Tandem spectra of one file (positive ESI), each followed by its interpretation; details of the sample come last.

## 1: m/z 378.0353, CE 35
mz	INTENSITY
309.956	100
Likely inorganic or metal-containing ion. A better scan would help confirm this. Estimated probability 0.78. Retention time: 303 s.

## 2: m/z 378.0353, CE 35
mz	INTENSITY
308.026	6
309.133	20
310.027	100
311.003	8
Likely inorganic or metal-containing ion. A better scan would help confirm this. Estimated probability 0.78. Retention time: 308 s.

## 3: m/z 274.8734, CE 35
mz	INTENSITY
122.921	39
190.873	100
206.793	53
Likely inorganic or metal-containing ion. Estimated probability 0.65. Retention time: 322 s.

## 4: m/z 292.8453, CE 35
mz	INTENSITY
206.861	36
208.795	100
Likely inorganic or metal-containing ion. Estimated probability 0.80. Retention time: 325 s.

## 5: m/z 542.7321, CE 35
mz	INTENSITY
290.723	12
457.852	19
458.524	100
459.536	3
Likely inorganic or metal-containing ion. Estimated probability 0.65. Retention time: 333 s.

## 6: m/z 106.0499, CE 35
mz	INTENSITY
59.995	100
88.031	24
Ion formula probably C3H8NO3+. Much of the strong signal is not assigned to this ion. Retention time: 341 s.

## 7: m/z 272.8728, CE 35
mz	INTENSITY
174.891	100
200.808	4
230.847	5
Likely inorganic or metal-containing ion. Estimated probability 0.65. Retention time: 342 s.

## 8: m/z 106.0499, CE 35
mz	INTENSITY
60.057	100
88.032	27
The ion is C3H8NO3+. Retention time: 343 s.

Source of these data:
Listed for the study as a whole: Jatropha curcas, blank sample
Acquired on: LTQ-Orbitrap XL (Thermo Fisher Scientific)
Run details: organism: Jatropha curcas; dev stage: stage 3; tissue: fruit; isolate: KDRI2022_SE15_JC0003
Data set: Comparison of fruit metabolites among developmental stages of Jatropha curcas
